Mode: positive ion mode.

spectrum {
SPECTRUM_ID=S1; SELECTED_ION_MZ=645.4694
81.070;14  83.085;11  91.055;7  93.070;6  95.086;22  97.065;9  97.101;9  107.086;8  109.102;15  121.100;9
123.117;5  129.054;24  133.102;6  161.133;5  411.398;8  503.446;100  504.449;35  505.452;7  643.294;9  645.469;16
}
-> Ion formula probably C37H66NaO7+. Estimated probability 0.52. Elutes at 18.2 min.
Fragment ions: m/z 645.469 precursor | m/z 503.446 C33H59O3+ | m/z 161.133 C12H17+ | m/z 133.102 C10H13+ | m/z 129.054 C6H9O3+ | m/z 123.117 C9H15+ | m/z 121.100 C9H13+ | m/z 109.102 C8H13+ | m/z 107.086 C8H11+ | m/z 97.101 C7H13+ | m/z 97.065 C6H9O+ | m/z 95.086 C7H11+ | m/z 93.070 C7H9+ | m/z 91.055 C7H7+ | m/z 83.085 C6H11+ | m/z 81.070 C6H9+

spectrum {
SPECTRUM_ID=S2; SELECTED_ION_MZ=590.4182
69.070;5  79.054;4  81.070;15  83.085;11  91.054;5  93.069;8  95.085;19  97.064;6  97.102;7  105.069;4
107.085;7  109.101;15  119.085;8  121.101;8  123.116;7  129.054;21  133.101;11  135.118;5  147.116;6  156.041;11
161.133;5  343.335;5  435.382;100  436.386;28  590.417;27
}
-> Tentatively the lipid LPE 26:2 (C31H60NO7P, [M+H]+). Estimated probability 0.68. Elutes at 14.4 min.
Fragment ions: m/z 590.417 precursor | m/z 435.382 C28H51O3+ | m/z 343.335 C25H43+ | m/z 161.133 C12H17+ | m/z 156.041 C3H11NO4P+ | m/z 147.116 C11H15+ | m/z 133.101 C10H13+ | m/z 129.054 C6H9O3+ | m/z 123.116 C9H15+ | m/z 121.101 C9H13+ | m/z 119.085 C9H11+ | m/z 109.101 C8H13+ | m/z 107.085 C8H11+ | m/z 105.069 C8H9+ | m/z 97.064 C6H9O+ | m/z 95.085 C7H11+ | m/z 93.069 C7H9+ | m/z 91.054 C7H7+ | m/z 83.085 C6H11+ | m/z 81.070 C6H9+ | m/z 79.054 C6H7+ | m/z 69.070 C5H9+

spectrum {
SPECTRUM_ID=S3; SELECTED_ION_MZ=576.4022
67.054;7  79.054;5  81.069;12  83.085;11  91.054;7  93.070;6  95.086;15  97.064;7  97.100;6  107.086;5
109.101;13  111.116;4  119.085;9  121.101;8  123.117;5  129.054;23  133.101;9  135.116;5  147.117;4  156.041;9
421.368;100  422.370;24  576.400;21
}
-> Ion formula probably C30H59NO7P+. Estimated probability 0.61. Elutes at 14.8 min.
Fragment ions: m/z 576.400 precursor | m/z 421.368 C27H49O3+ | m/z 156.041 C3H11NO4P+ | m/z 147.117 C11H15+ | m/z 135.116 C10H15+ | m/z 133.101 C10H13+ | m/z 129.054 C6H9O3+ | m/z 123.117 C9H15+ | m/z 121.101 C9H13+ | m/z 119.085 C9H11+ | m/z 109.101 C8H13+ | m/z 107.086 C8H11+ | m/z 97.100 C7H13+ | m/z 97.064 C6H9O+ | m/z 95.086 C7H11+ | m/z 93.070 C7H9+ | m/z 91.054 C7H7+ | m/z 83.085 C6H11+ | m/z 81.069 C6H9+ | m/z 79.054 C6H7+ | m/z 67.054 C5H7+

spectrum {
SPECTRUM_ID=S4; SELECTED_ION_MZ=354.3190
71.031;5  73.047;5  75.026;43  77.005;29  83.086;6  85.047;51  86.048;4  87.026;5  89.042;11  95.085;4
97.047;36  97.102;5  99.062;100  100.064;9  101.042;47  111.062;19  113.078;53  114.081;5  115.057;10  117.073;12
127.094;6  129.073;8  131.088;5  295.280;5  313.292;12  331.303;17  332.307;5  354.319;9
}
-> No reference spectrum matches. No formula scored well. By mass alone: 97.102 C7H13+, 83.086 C6H11+. Elutes at 17.5 min.

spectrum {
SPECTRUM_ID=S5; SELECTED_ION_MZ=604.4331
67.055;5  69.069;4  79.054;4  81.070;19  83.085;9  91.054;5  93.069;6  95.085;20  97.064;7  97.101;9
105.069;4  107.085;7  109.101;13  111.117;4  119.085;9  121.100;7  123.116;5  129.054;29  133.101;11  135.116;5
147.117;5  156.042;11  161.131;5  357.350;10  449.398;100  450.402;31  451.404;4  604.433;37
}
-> Likely formula C32H62NO7P ([M+H]+, ion C32H63NO7P+). Estimated probability 0.83. Elutes at 16.3 min.
Candidates for C32H62NO7P [M+H]+, with the chance of each: CCCCCCCCCCCCCCCCC=CCCC=CCCCC(=O)OCC(O)COP(=O)(O)OCCNC (in silico) 0.18 | none of these 0.82
Fragment ions: m/z 604.433 precursor | m/z 449.398 C29H53O3+ | m/z 357.350 C26H45+ | m/z 161.131 C12H17+ | m/z 156.042 C3H11NO4P+ | m/z 147.117 C11H15+ | m/z 135.116 C10H15+ | m/z 133.101 C10H13+ | m/z 129.054 C6H9O3+ | m/z 123.116 C9H15+ | m/z 121.100 C9H13+ | m/z 119.085 C9H11+ | m/z 109.101 C8H13+ | m/z 107.085 C8H11+ | m/z 105.069 C8H9+ | m/z 97.101 C7H13+ | m/z 97.064 C6H9O+ | m/z 95.085 C7H11+ | m/z 93.069 C7H9+ | m/z 91.054 C7H7+ | m/z 83.085 C6H11+ | m/z 81.070 C6H9+ | m/z 69.069 C5H9+ | m/z 67.055 C5H7+

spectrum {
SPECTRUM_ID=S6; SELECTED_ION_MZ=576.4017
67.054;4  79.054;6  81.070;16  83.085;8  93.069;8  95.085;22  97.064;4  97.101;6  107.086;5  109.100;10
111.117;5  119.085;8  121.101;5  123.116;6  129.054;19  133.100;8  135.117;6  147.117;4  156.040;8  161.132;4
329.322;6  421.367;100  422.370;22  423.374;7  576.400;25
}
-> Ion formula probably C30H59NO7P+. Estimated probability 0.61. Elutes at 14.2 min.
Fragment ions: m/z 576.400 precursor | m/z 421.367 C27H49O3+ | m/z 161.132 C12H17+ | m/z 135.117 C10H15+ | m/z 133.100 C10H13+ | m/z 129.054 C6H9O3+ | m/z 123.116 C9H15+ | m/z 121.101 C9H13+ | m/z 119.085 C9H11+ | m/z 111.117 C8H15+ | m/z 109.100 C8H13+ | m/z 107.086 C8H11+ | m/z 97.101 C7H13+ | m/z 97.064 C6H9O+ | m/z 95.085 C7H11+ | m/z 93.069 C7H9+ | m/z 83.085 C6H11+ | m/z 81.070 C6H9+ | m/z 79.054 C6H7+ | m/z 67.054 C5H7+

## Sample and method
Sample origin: Burkholderia
Acquired on: impact
Preparation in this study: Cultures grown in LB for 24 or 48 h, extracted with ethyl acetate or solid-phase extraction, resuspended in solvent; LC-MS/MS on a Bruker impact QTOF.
Strain: Burkholderia thailandensis E264
Medium: LB
Extract: ethyl acetate
Time: 48 h
Data set: Burkholderia trimethoprim LB
Accession: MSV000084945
